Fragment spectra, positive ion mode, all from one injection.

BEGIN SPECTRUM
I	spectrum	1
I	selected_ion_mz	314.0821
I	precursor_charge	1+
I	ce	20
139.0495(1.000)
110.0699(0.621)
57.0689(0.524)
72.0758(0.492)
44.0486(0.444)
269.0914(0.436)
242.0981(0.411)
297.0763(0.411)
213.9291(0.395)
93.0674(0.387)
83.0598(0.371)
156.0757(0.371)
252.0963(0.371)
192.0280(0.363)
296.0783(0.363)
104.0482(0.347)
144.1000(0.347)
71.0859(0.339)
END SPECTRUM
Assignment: Ion formula probably C11H17NNaO8+. Another ion of the same compound would help confirm this. RT 1.5 min.

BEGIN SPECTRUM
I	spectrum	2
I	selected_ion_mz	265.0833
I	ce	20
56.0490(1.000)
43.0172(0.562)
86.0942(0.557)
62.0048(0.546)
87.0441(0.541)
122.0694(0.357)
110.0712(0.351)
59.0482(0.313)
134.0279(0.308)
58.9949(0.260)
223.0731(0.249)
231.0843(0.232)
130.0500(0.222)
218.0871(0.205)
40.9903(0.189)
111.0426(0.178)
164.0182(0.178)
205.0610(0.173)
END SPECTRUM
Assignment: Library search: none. No confident formula. Precursor loses C2H2O to 223.0731, C8H13NO5 to 62.0048. Fragments with one fitting formula: 59.0482 C3H7O+, 56.0490 C3H6N+, 43.0172 C2H3O+. RT 1.5 min.

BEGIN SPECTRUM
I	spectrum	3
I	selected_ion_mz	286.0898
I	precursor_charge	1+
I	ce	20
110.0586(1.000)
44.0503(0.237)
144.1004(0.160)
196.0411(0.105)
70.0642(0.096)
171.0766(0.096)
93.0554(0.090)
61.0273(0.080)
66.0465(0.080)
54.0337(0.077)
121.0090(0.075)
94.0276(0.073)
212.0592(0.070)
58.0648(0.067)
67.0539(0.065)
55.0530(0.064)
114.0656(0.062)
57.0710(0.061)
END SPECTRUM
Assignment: Ion formula probably C12H16NO7+. Confidence 0.81. RT 1.6 min.
Candidates for C12H15NO7 [M+H]+, with the chance of each: Nc1ccc(OC2OC(C(=O)O)C(O)C(O)C2O)cc1, p=0.20 | Nc1ccccc1OC1OC(C(=O)O)C(O)C(O)C1O, p=0.09 | 6-(3-aminophenoxy)-3,4,5-trihydroxyoxane-2-carboxylic acid, Nc1cccc(OC2OC(C(=O)O)C(O)C(O)C2O)c1, p=0.05 | not listed, p=0.66
Assigned peaks: 110.0586: C6H8NO+ | 94.0276: C5H4NO+ | 70.0642: C4H8N+ | 67.0539: C5H7+ | 61.0273: C2H5O2+ | 58.0648: C3H8N+ | 55.0530: C4H7+ | 54.0337: C3H4N+

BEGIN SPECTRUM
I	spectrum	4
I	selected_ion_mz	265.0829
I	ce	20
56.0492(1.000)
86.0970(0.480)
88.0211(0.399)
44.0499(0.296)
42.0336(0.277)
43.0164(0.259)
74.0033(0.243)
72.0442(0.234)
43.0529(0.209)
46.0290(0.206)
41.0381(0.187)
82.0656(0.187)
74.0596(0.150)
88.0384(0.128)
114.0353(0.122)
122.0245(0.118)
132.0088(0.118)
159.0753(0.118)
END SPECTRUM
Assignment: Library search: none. No confident formula. Fragments with one fitting formula: 159.0753 C6H11N2O3+, 88.0384 C3H6NO2+, 74.0596 C3H8NO+, 72.0442 C3H6NO+, 56.0492 C3H6N+, 42.0336 C2H4N+, 41.0381 C3H5+. RT 1.6 min.

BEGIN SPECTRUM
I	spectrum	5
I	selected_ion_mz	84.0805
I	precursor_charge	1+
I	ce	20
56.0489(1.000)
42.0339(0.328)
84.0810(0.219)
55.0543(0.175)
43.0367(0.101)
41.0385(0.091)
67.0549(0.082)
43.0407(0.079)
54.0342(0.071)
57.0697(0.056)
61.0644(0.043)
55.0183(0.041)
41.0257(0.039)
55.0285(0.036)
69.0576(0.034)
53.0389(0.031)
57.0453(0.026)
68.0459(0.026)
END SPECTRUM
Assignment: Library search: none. No confident formula. Precursor loses C2H4 to 56.0489, C3H6 to 42.0339. Fragments with one fitting formula: 57.0697 C4H9+, 56.0489 C3H6N+, 55.0543 C4H7+, 42.0339 C2H4N+, 41.0385 C3H5+. RT 1.6 min.

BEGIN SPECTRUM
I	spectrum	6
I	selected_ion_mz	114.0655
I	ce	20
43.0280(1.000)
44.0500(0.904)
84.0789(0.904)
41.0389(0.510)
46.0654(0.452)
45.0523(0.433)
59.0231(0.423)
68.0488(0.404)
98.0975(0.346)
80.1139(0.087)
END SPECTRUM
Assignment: Ion formula probably C4H8N3O+. Confidence 0.66. RT 1.6 min.
Candidates for C4H7N3O [M+H]+, with the chance of each: Creatinine, CN1CC(=O)NC1=N, p=0.26 | not listed, p=0.74
Assigned peaks: 46.0654: C2H8N+ | 44.0500: C2H6N+ | 41.0389: C3H5+

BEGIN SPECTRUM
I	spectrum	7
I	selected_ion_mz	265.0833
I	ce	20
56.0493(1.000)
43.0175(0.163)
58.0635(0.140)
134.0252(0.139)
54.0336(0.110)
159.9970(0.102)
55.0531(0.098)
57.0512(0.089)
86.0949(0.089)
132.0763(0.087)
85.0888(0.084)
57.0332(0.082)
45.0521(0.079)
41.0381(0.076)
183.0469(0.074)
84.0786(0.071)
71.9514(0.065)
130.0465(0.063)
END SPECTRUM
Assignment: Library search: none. No confident formula. Fragments with one fitting formula: 57.0332 C3H5O+, 56.0493 C3H6N+, 54.0336 C3H4N+, 43.0175 C2H3O+, 41.0381 C3H5+. RT 1.6 min.

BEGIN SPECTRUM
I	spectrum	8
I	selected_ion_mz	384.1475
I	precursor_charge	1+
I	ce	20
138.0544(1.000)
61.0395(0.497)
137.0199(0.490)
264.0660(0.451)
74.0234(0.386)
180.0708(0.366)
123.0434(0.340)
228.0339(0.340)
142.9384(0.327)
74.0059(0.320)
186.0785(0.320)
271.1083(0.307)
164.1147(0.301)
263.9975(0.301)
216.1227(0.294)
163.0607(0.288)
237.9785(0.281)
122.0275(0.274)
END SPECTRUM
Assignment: Ion formula probably C14H26NO11+. This scan alone may not settle the call. Some main peaks are unassigned, so the spectrum may be mixed. RT 1.6 min.

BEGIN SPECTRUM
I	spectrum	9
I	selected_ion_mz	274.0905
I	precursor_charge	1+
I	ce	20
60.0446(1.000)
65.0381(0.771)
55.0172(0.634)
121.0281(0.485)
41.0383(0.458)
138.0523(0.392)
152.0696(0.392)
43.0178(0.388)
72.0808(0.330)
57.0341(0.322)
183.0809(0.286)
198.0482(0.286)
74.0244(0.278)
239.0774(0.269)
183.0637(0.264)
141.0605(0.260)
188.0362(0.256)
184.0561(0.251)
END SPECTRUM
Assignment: Ion formula probably C11H16NO7+. This scan alone may not settle the call. Confidence 0.65. RT 1.6 min.
Candidates for C11H17NO8 [M+H-H2O]+, with the chance of each: 5-N-Acetyl-2-deoxy-2,3-didehydro-neuraminic acid, CC(=O)NC1C(O)C=C(C(=O)O)OC1C(O)C(O)CO, p=0.31 | not listed, p=0.69
Assigned peaks: 239.0774: C11H13NO5+• | 183.0637: C9H11O4+ | 152.0696: C8H10NO2+ | 121.0281: C7H5O2+ | 72.0808: C4H10N+ | 65.0381: C5H5+ | 60.0446: C2H6NO+ | 55.0172: C3H3O+ | 43.0178: C2H3O+ | 41.0383: C3H5+

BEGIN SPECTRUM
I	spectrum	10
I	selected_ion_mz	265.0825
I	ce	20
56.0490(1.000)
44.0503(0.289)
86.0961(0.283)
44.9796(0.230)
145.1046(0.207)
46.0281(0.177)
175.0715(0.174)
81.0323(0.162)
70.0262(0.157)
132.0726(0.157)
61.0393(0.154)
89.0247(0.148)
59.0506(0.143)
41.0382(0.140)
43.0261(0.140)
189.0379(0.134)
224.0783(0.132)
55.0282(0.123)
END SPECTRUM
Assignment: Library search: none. No confident formula. Fragments with one fitting formula: 56.0490 C3H6N+, 55.0282 C2H3N2+, 41.0382 C3H5+. RT 1.6 min.

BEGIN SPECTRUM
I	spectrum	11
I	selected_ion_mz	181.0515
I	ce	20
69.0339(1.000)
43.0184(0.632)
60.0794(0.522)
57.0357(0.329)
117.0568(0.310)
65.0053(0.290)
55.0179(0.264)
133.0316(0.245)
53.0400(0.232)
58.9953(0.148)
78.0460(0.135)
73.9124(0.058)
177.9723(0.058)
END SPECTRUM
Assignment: Ion formula probably C6H13O4S+. This scan alone may not settle the call. Confidence 0.73. RT 1.6 min.
Assigned peaks: 133.0316: C5H9O2S+ | 78.0460: C6H6+• | 69.0339: C4H5O+ | 65.0053: CH5OS+ | 58.9953: C2H3S+ | 55.0179: C3H3O+ | 43.0184: C2H3O+

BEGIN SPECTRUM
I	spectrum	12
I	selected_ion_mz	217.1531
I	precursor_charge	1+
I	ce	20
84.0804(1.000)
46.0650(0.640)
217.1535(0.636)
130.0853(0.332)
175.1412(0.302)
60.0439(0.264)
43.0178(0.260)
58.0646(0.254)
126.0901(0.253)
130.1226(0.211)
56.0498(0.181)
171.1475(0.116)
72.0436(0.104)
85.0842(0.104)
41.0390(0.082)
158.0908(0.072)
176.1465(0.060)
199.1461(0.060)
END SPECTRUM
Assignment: Tentatively N2-acetyl,N6,N6-dimethyllysine, CC(=O)NC(CCCCN(C)C)C(=O)O or a related isomer (C10H20N2O3, [M+H]+). Class: Carboxylic acids and derivatives. Confidence 0.51. RT 1.6 min.
Candidates for C10H20N2O3 [M+H]+, with the chance of each: N2-acetyl,N6,N6-dimethyllysine, CC(=O)NC(CCCCN(C)C)C(=O)O, p=0.41 | not listed, p=0.59
Assigned peaks: 217.1535: C10H21N2O3+ precursor | 171.1475: C9H19N2O+ | 130.1226: C7H16NO+ | 130.0853: C6H12NO2+ | 126.0901: C7H12NO+ | 84.0804: C5H10N+ | 72.0436: C3H6NO+ | 60.0439: C2H6NO+ | 58.0646: C3H8N+ | 56.0498: C3H6N+ | 46.0650: C2H8N+ | 43.0178: C2H3O+ | 41.0390: C3H5+

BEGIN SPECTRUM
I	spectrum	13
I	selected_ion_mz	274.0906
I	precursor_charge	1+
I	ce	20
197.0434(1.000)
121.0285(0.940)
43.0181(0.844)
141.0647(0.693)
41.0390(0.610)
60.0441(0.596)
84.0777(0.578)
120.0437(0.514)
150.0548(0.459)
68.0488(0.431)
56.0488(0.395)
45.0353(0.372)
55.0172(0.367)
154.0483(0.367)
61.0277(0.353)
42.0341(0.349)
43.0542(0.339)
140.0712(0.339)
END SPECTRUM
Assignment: Ion formula probably C11H16NO7+. This scan alone may not settle the call. Confidence 0.71. RT 1.6 min.
Candidates for C11H17NO8 [M+H-H2O]+, with the chance of each: 5-N-Acetyl-2-deoxy-2,3-didehydro-neuraminic acid, CC(=O)NC1C(O)C=C(C(=O)O)OC1C(O)C(O)CO, p=0.31 | not listed, p=0.69
Assigned peaks: 197.0434: C9H9O5+ | 154.0483: C7H8NO3+ | 150.0548: C8H8NO2+ | 121.0285: C7H5O2+ | 120.0437: C7H6NO+ | 68.0488: C4H6N+ | 61.0277: C2H5O2+ | 60.0441: C2H6NO+ | 56.0488: C3H6N+ | 55.0172: C3H3O+ | 43.0542: C3H7+ | 43.0181: C2H3O+ | 42.0341: C2H4N+ | 41.0390: C3H5+

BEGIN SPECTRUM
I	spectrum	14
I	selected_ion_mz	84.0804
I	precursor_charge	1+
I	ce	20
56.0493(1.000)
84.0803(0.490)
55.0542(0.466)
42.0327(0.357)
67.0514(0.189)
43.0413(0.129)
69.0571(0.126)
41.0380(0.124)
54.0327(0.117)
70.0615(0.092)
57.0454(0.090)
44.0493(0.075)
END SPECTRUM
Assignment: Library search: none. No confident formula. Precursor loses C2H4 to 56.0493. Fragments with one fitting formula: 56.0493 C3H6N+, 55.0542 C4H7+, 44.0493 C2H6N+, 41.0380 C3H5+. RT 1.6 min.

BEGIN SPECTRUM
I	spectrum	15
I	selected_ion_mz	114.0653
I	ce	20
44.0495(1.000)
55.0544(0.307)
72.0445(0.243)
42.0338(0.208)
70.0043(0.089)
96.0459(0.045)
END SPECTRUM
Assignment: [M+H]+ of C4H7N3O; best candidate, uncertain: Creatinine, CN1CC(=O)NC1=N. Confidence 0.56. RT 1.6 min.
Candidates for C4H7N3O [M+H]+, with the chance of each: Creatinine, CN1CC(=O)NC1=N, p=0.56 | Cc1[nH]c(N)nc1O (in silico), p=0.09 | not listed, p=0.35
Assigned peaks: 72.0445: C3H6NO+ | 44.0495: C2H6N+ | 42.0338: C2H4N+

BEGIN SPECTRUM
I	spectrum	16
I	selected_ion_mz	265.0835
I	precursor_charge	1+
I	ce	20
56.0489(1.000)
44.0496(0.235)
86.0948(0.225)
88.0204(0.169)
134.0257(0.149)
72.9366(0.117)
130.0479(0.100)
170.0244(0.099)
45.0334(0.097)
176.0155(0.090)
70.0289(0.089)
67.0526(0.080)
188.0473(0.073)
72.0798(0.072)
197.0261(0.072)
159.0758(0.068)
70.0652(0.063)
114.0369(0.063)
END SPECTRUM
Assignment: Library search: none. No confident formula. Fragments with one fitting formula: 72.0798 C4H10N+, 70.0652 C4H8N+, 56.0489 C3H6N+, 45.0334 C2H5O+, 44.0496 C2H6N+. RT 1.6 min.

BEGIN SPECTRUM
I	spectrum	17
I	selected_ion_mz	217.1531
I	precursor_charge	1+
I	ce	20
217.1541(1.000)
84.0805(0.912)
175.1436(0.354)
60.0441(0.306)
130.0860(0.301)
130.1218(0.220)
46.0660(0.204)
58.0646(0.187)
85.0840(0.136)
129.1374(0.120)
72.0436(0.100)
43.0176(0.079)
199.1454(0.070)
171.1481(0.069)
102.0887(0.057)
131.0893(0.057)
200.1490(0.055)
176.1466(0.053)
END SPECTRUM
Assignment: Tentatively N2-acetyl,N6,N6-dimethyllysine, CC(=O)NC(CCCCN(C)C)C(=O)O or a related isomer (C10H20N2O3, [M+H]+). Confidence 0.51. RT 1.6 min.
Candidates for C10H20N2O3 [M+H]+, with the chance of each: N2-acetyl,N6,N6-dimethyllysine, CC(=O)NC(CCCCN(C)C)C(=O)O, p=0.37 | not listed, p=0.63
Assigned peaks: 217.1541: C10H21N2O3+ precursor | 175.1436: C8H19N2O2+ | 171.1481: C9H19N2O+ | 130.1218: C7H16NO+ | 130.0860: C6H12NO2+ | 129.1374: C7H17N2+ | 84.0805: C5H10N+ | 72.0436: C3H6NO+ | 60.0441: C2H6NO+ | 58.0646: C3H8N+ | 43.0176: C2H3O+

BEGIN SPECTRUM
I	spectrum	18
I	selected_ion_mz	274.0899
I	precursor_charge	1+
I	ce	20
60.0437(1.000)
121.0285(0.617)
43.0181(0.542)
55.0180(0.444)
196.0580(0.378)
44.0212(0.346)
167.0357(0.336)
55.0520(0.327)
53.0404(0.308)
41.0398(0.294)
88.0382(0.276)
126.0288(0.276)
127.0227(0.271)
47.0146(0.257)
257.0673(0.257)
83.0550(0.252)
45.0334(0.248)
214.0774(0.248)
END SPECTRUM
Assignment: Ion formula probably C11H16NO7+. Class: Carboxylic acids and derivatives. Confidence 0.73. RT 1.6 min.
Assigned peaks: 196.0580: C9H10NO4+ | 127.0227: C2H7O6+ | 121.0285: C7H5O2+ | 88.0382: C3H6NO2+ | 60.0437: C2H6NO+ | 55.0180: C3H3O+ | 45.0334: C2H5O+ | 43.0181: C2H3O+

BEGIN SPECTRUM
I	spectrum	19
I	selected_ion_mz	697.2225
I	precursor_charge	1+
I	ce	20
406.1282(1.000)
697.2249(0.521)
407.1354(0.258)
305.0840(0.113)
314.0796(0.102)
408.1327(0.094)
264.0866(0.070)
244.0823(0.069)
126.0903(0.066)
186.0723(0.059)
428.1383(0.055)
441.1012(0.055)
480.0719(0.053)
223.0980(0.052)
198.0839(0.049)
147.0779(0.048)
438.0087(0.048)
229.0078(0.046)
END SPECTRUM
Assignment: Ion formula probably C25H42N2NaO19+. Confidence 0.57. RT 1.6 min.
Candidates for C25H42N2O19 [M+Na]+, with the chance of each: CC(=O)NC(C=O)C(OC1OC(CO)C(O)C(OC2(C(=O)O)CC(O)C(NC(C)=O)C(C(O)C(O)CO)O2)C1O)C(O)C(O)CO, p=0.13 | CC(=O)NC(C=O)C(O)C(OC1OC(COC2(C(=O)O)CC(O)C(NC(C)=O)C(C(O)C(O)CO)O2)C(O)C(O)C1O)C(O)CO, p=0.07 | 3'-SLN, CC(=O)NC1C(O)OC(CO)C(OC2OC(CO)C(O)C(OC3(C(=O)O)CC(O)C(NC(C)=O)C(C(O)C(O)CO)O3)C2O)C1O, p=0.05 | not listed, p=0.75
Assigned peaks: 697.2249: C25H42N2NaO19+ precursor | 438.0087: C11H13NNaO16+ | 407.1354: C13H27O14+ | 406.1282: C14H25NNaO11+ | 314.0796: C20H12NO3+ | 305.0840: C12H17O9+ | 229.0078: C7H5N2O7+ | 186.0723: C6H13NNaO4+ | 147.0779: C8H12NaO+ | 126.0903: C7H12NO+

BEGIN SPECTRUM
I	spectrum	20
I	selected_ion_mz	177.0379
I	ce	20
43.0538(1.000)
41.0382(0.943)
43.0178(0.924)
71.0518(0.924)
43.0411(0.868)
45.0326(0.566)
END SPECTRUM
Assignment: Ion formula C6H9O6+; adduct and structure open. This scan alone may not settle the call. Confidence 0.97. RT 1.6 min.
Assigned peaks: 45.0326: C2H5O+ | 43.0538: C3H7+ | 43.0178: C2H3O+ | 41.0382: C3H5+

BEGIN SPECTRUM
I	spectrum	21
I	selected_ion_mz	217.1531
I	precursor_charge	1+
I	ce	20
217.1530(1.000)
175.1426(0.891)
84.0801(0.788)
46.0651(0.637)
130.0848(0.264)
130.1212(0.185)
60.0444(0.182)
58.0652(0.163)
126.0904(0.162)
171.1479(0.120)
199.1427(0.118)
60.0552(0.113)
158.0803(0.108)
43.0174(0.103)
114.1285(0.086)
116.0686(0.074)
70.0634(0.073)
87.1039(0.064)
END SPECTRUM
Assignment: Tentatively N2-acetyl,N6,N6-dimethyllysine, CC(=O)NC(CCCCN(C)C)C(=O)O or a related isomer (C10H20N2O3, [M+H]+). Confidence 0.51. RT 1.6 min.
Candidates for C10H20N2O3 [M+H]+, with the chance of each: N2-acetyl,N6,N6-dimethyllysine, CC(=O)NC(CCCCN(C)C)C(=O)O, p=0.37 | not listed, p=0.63
Assigned peaks: 217.1530: C10H21N2O3+ precursor | 199.1427: C10H19N2O2+ | 175.1426: C8H19N2O2+ | 171.1479: C9H19N2O+ | 158.0803: C7H12NO3+ | 130.1212: C7H16NO+ | 130.0848: C6H12NO2+ | 126.0904: C7H12NO+ | 84.0801: C5H10N+ | 60.0444: C2H6NO+ | 58.0652: C3H8N+ | 46.0651: C2H8N+ | 43.0174: C2H3O+

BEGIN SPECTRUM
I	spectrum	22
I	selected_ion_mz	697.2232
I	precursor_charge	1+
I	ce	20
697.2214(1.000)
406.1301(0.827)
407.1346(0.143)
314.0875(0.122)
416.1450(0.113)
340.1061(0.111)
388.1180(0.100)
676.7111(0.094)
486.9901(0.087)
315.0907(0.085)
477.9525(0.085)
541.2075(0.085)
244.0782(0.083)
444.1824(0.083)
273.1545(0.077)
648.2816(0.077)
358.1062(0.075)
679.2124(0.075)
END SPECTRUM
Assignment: C25H42N2NaO19+; most likely C25H42N2O19 as [M+Na]+. No structure assigned. This scan alone may not settle the call. Confidence 0.86. RT 1.6 min.
Candidates for C25H42N2O19 [M+Na]+, with the chance of each: CC(=O)NC(C=O)C(O)C(OC1OC(COC2(C(=O)O)CC(O)C(NC(C)=O)C(C(O)C(O)CO)O2)C(O)C(O)C1O)C(O)CO, p=0.06 | 3'-SLN, CC(=O)NC1C(O)OC(CO)C(OC2OC(CO)C(O)C(OC3(C(=O)O)CC(O)C(NC(C)=O)C(C(O)C(O)CO)O3)C2O)C1O, p=0.04 | Adgggg, CC(=O)NC1C(O)CC(OC2C(O)C(CO)OC(OC3C(O)C(CO)OC(O)C3NC(C)=O)C2O)(C(=O)O)OC1C(O)C(O)CO, p=0.04 | 6'-SLN, CC(=O)NC1C(O)OC(CO)C(OC2OC(COC3(C(=O)O)CC(O)C(NC(C)=O)C(C(O)C(O)CO)O3)C(O)C(O)C2O)C1O, p=0.03 | 3-Sialyl-N-acetyllactosamine, CC(=O)NC1OC(CO)C(OC2OC(CO)C(O)C(OC3(C(=O)O)CC(O)C(NC(C)=O)C(C(O)C(O)CO)O3)C2O)C(O)C1O, p=0.03 | not listed, p=0.80
Assigned peaks: 697.2214: C25H42N2NaO19+ precursor | 679.2124: C25H40N2NaO18+ | 486.9901: C10H12N2NaO19+ | 444.1824: C20H30NO10+ | 388.1180: C14H23NNaO10+ | 315.0907: C10H19O11+ | 314.0875: C16H14N2O5+• | 273.1545: C14H22N2NaO2+ | 244.0782: C8H15NNaO6+

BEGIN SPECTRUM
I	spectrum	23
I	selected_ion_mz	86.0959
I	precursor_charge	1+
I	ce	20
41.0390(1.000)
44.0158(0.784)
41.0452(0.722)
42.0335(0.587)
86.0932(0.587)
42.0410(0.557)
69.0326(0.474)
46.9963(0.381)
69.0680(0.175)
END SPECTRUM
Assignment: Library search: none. No confident formula. Precursor loses C2H7N to 41.0390. Fragments with one fitting formula: 42.0335 C2H4N+. RT 1.6 min.

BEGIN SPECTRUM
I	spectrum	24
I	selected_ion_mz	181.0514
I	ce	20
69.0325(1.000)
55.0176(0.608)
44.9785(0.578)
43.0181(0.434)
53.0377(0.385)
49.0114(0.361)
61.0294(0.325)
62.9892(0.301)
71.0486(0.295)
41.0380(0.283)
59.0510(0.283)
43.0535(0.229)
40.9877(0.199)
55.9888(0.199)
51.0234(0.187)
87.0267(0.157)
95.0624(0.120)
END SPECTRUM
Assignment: Ion formula probably C6H13O4S+. This scan alone may not settle the call. Confidence 0.73. RT 1.6 min.
Assigned peaks: 71.0486: C4H7O+ | 69.0325: C4H5O+ | 62.9892: CH3OS+ | 55.0176: C3H3O+ | 53.0377: C4H5+ | 51.0234: C4H3+ | 44.9785: CHS+ | 43.0535: C3H7+ | 43.0181: C2H3O+ | 41.0380: C3H5+

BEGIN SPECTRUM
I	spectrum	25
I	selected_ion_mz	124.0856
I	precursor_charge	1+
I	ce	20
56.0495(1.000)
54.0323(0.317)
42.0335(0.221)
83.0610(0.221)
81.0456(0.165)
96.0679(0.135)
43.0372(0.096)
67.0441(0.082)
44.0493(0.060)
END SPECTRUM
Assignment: Ion formula C6H10N3+; adduct and structure open. This scan alone may not settle the call. Confidence 0.96. RT 1.6 min.
Candidates, with the chance of each: 1,2-dimethylpyrimidin-1-ium-5-amine, Cc1ncc(N)c[n+]1C as [M]+, p=0.30 | Ampyzine, CN(C)c1cnccn1 as [M+H]+, p=0.04 | 2-(3-methylimidazol-3-ium-1-yl)ethanimine, C[n+]1ccn(CC=N)c1 as [M]+, p=0.04 | not listed, p=0.62
Assigned peaks: 56.0495: C3H6N+ | 44.0493: C2H6N+ | 42.0335: C2H4N+

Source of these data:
Sample origin: Homo sapiens
Mass spectrometer: Bruker TIMS tof MS
Sample metadata: material: urine; extract: FASP residue (concentrate); chromatography: Reversed phase; Bruker Intensity Solo 1.8 C18-2 (2.1 × 100 mm 1.8 μm 90 Å)
Project: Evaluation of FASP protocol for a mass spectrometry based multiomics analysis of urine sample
